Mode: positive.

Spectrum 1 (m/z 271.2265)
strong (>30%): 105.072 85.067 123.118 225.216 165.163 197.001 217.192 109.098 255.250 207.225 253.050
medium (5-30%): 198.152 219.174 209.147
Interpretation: Best ion formula, uncertain: C16H31O3+. The call may need more than this one scan. Some main peaks are unassigned, so the spectrum may be mixed. Observed at 315 s.

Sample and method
Organism or sample type: Homo sapiens
Instrument: maXis
Study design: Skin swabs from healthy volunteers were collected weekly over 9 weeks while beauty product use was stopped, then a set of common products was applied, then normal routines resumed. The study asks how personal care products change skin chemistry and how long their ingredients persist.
Sample metadata: treatment: common beauty products applied; material: skin swab, Arm; method: C18 positive ESI, maXis Q-TOF; time: week 6.5; clinical group: healthy
Study: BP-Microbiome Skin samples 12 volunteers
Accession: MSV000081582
